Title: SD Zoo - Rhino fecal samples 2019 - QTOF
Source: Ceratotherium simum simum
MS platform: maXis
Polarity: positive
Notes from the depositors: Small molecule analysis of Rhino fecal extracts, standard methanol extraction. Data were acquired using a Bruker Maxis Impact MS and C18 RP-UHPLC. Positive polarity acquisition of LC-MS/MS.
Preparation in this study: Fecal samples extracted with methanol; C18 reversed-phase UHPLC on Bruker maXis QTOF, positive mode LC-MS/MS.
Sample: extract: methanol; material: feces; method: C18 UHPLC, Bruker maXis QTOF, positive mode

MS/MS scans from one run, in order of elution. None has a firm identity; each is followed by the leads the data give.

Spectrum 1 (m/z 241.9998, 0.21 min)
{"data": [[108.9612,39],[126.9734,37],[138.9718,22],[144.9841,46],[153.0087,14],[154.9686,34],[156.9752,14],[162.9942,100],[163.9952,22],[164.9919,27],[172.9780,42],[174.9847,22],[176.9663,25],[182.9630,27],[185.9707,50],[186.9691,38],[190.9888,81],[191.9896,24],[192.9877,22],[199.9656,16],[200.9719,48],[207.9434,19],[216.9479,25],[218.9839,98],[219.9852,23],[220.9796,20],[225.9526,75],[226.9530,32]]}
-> Reads as inorganic or metal-containing ion. Estimated probability 0.80.

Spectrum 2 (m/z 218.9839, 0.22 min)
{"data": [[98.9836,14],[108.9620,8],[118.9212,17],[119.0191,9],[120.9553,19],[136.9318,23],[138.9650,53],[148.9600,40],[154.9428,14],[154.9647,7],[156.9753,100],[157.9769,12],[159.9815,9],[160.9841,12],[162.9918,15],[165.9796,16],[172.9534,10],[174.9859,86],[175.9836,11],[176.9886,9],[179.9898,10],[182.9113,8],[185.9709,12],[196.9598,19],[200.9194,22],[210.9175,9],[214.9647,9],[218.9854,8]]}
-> Reads as inorganic or metal-containing ion. Estimated probability 0.80.

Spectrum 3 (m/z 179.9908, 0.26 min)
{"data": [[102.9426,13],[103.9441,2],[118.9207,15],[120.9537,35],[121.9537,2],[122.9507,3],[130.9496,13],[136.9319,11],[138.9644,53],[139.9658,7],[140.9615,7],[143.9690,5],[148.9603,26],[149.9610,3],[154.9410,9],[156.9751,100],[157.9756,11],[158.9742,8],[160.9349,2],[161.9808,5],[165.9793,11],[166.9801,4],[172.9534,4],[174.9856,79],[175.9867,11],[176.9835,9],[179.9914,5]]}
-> Reads as inorganic or metal-containing ion. Estimated probability 0.80.
